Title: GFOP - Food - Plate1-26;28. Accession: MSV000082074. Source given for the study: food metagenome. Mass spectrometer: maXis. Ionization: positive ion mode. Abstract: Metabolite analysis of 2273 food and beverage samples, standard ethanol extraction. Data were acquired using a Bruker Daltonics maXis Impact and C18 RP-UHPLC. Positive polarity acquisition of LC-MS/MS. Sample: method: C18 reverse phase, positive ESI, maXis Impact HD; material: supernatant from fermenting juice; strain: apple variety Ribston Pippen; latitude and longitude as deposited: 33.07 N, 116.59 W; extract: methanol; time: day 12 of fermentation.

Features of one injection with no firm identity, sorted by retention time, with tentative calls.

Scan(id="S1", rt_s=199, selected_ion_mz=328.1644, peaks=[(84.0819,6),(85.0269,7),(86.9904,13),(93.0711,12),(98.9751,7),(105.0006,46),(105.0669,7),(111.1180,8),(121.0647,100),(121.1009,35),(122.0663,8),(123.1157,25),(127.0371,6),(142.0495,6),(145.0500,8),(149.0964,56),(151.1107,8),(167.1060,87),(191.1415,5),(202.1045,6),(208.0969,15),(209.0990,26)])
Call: By mass alone: 149.0964 C10H13O+, 142.0495 C6H8NO3+, 123.1157 C9H15+, 121.1009 C9H13+. Formula: undetermined. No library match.

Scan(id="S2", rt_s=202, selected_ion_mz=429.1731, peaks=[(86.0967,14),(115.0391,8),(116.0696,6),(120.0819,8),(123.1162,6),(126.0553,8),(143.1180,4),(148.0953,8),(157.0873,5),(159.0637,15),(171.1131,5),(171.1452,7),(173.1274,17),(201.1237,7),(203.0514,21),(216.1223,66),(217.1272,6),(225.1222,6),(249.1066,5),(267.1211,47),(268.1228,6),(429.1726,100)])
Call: Precursor loses C6H10O5 to 267.1211. By mass alone: 143.1180 C7H15N2O+, 126.0553 C6H8NO2+, 123.1162 C9H15+, 116.0696 C5H10NO2+, 115.0391 C5H7O3+, 86.0967 C5H12N+. Often a marker: 86.0967 (leucine or isoleucine immonium); isomers are possible. Formula: undetermined. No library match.

Scan(id="S3", rt_s=204, selected_ion_mz=430.2435, peaks=[(81.0698,4,"C6H9+"),(84.0811,3),(86.0967,5,"C5H12N+"),(99.0440,5,"C5H7O2+"),(102.0917,5,"C5H12NO+"),(115.0389,17,"C5H7O3+"),(120.0802,5),(123.1161,21,"C9H15+"),(159.0654,30,"C7H11O4+"),(173.1272,4),(176.0911,3),(193.0620,3),(201.1235,2),(216.1225,100,"C10H18NO4+"),(217.1259,11),(225.1208,2),(242.1386,6,"C12H20NO4+"),(267.1190,8),(268.1233,2),(303.0505,2),(321.1203,2),(430.2434,9,"C21H36NO8+ precursor")])
Call: [M+H]+ of C21H35NO8, probably COC(=O)CCC(=O)OCCN1C(C)(C)CC(OC(=O)CCC(=O)OC)CC1(C)C. Class: Carboxylic acids and derivatives. Confidence 0.76.
Ranked candidates for C21H35NO8 [M+H]+: COC(=O)CCC(=O)OCCN1C(C)(C)CC(OC(=O)CCC(=O)OC)CC1(C)C (0.76) | other (0.24)

Scan(id="S4", rt_s=206, selected_ion_mz=162.0909, peaks=[(89.0390,4,"C7H5+"),(90.0483,7),(91.0508,6),(103.0529,9),(105.0460,6),(115.0548,21,"C9H7+"),(116.0477,3),(116.0648,5),(117.0680,24),(127.0553,4),(128.0634,4),(129.0569,4),(130.0647,17,"C9H8N+ indolylmethyl (quinolinium)"),(142.0632,5),(143.0727,47,"C10H9N+•"),(144.0802,100,"C10H10N+"),(145.0838,11),(146.0612,4),(155.0608,17),(156.0613,3)])
Call: [M+H]+ of C10H11NO, probably Indole-3-ethanol, OCCc1c[nH]c2ccccc12. Class: Indoles and derivatives. Confidence 0.76.
Ranked candidates for C10H11NO [M+H]+: Indole-3-ethanol, OCCc1c[nH]c2ccccc12 (0.76) | other (0.24)

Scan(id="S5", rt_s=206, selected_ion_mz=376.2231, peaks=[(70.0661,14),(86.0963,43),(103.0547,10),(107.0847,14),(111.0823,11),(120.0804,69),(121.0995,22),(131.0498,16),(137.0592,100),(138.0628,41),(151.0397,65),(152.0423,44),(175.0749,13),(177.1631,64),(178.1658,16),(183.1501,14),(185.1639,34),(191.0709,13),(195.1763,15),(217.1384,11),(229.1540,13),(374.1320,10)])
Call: By mass alone: 107.0847 C8H11+, 103.0547 C8H7+, 86.0963 C5H12N+. Often a marker: 86.0963 (leucine or isoleucine immonium); isomers are possible. Formula candidates: C20H30N3O4+ 0.39. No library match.

Scan(id="S6", rt_s=207, selected_ion_mz=569.1866, peaks=[(73.0293,2),(85.0292,3),(97.0283,5,"C5H5O2+"),(107.0490,92,"C7H7O+"),(108.0522,8),(115.0386,6,"C5H7O3+"),(127.0387,5,"C6H7O3+"),(133.0492,3),(145.0491,4),(149.0591,9,"C9H9O2+"),(169.0491,42,"C8H9O4+"),(170.0520,4),(211.0593,2),(275.0910,100,"C15H15O5+"),(276.0943,18),(277.0968,2),(317.1012,5,"C17H17O6+"),(341.1021,4),(353.1010,3)])
Call: Likely formula C26H32O14 ([M+H]+, ion C26H33O14+). Class: Flavonoids. Confidence 1.00.
Ranked candidates for C26H32O14 [M+H]+: O=C(CCc1ccc(O)cc1)c1c(O)cc(O)cc1OC1OC(COC2OCC(O)C(O)C2O)C(O)C(O)C1O (0.30) | Phloretin xylosyl-galactoside, O=C(CCc1ccc(O)cc1)c1c(O)cc(O)cc1OC1OC(CO)C(O)C(O)C1OC1OC(CO)C(O)C1O (0.04) | other (0.66)

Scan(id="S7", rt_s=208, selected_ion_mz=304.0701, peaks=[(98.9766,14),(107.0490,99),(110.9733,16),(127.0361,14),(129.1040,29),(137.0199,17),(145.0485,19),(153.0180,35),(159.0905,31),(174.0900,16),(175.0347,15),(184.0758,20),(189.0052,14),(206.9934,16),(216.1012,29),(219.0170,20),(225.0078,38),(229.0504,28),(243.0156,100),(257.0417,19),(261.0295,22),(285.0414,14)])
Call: Formula: undetermined. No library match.

Scan(id="S8", rt_s=209, selected_ion_mz=358.2701, peaks=[(86.0967,100,"C5H12N+"),(87.1006,6),(102.0931,3),(115.0389,2),(120.0809,3),(123.1168,4,"C9H15+"),(132.1023,2),(143.0928,5),(145.0470,2),(149.0146,2),(158.0961,2),(159.0666,4),(199.1793,45,"C11H23N2O+"),(200.1823,8),(202.1060,11,"C9H16NO4+"),(213.0791,3),(216.1211,5),(227.1752,3),(245.1876,9),(347.0184,4)])
Call: Likely formula C18H35N3O4 ([M+H]+, ion C18H36N3O4+). Confidence 0.95.
Ranked candidates for C18H35N3O4 [M+H]+: Leu-leu-leu, CC(C)CC(N)C(=O)NC(CC(C)C)C(=O)NC(CC(C)C)C(=O)O (0.15) | Ile-Ile-Ile, CCC(C)C(N)C(=O)NC(C(=O)NC(C(=O)O)C(C)CC)C(C)CC (0.04) | other (0.81)

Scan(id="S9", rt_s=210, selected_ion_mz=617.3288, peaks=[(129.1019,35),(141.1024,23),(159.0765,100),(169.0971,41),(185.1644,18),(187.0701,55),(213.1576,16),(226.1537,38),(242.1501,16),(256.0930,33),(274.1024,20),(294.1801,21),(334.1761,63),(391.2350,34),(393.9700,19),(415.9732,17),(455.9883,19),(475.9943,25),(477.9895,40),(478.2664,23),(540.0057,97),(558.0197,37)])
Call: By mass alone: 141.1024 C7H13N2O+. Formula: undetermined. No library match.

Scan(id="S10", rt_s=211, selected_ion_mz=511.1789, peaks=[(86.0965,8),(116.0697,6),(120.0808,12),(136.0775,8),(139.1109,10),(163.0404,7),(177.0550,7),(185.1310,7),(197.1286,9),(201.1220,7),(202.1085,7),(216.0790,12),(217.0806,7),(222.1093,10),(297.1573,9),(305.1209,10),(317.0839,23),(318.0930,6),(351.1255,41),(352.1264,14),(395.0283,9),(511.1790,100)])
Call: By mass alone: 116.0697 C5H10NO2+, 86.0965 C5H12N+. Formula: undetermined. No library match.

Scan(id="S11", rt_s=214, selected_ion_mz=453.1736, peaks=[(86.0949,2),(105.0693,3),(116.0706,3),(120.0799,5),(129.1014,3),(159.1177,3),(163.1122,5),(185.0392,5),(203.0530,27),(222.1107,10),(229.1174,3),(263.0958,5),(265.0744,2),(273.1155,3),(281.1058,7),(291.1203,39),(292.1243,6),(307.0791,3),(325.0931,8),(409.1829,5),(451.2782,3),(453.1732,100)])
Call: Precursor loses CO2 to 409.1829, C6H10O5 to 291.1203. By mass alone: 163.1122 C11H15O+, 116.0706 C5H10NO2+, 105.0693 C8H9+. Formula: undetermined. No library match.

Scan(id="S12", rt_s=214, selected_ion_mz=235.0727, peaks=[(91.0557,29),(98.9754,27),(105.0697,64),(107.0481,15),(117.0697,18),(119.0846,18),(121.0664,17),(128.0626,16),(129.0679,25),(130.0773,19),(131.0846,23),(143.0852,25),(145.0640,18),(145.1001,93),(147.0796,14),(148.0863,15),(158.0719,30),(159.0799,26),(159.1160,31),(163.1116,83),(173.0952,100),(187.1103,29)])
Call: By mass alone: 148.0863 C8H10N3+, 143.0852 C11H11+, 131.0846 C10H11+, 117.0697 C9H9+, 105.0697 C8H9+. Formula: undetermined. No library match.

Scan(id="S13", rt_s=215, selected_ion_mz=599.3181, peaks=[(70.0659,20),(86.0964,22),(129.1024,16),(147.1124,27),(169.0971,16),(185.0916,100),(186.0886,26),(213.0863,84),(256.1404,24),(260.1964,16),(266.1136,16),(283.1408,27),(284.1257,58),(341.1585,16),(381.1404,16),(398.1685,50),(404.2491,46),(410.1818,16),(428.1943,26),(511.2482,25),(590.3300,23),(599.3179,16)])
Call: By mass alone: 147.1124 C6H15N2O2+, 129.1024 C6H13N2O+, 86.0964 C5H12N+, 70.0659 C4H8N+. Often a marker: 86.0964 (leucine or isoleucine immonium), 70.0659 (proline immonium); isomers are possible. Formula: undetermined. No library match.

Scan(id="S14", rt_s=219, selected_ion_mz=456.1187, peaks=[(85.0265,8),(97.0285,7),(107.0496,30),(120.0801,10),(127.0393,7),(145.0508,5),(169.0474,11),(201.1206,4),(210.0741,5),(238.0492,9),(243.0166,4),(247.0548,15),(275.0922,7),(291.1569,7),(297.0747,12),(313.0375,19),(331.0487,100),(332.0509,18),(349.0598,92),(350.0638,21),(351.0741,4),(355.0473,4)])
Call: By mass alone: 127.0393 C6H7O3+, 107.0496 C7H7O+, 97.0285 C5H5O2+. Formula: undetermined. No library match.

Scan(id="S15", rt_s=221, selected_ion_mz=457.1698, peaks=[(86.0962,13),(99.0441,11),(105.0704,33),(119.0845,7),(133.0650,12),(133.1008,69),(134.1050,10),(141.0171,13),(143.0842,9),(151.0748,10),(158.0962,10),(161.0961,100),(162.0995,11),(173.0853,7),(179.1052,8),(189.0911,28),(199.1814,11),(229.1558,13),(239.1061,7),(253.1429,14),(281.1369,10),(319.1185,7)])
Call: Precursor loses C12H20O10 to 133.0650. By mass alone: 158.0962 C11H12N+, 133.1008 C10H13+, 119.0845 C9H11+, 105.0704 C8H9+, 99.0441 C5H7O2+, 86.0962 C5H12N+. Formula: undetermined. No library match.
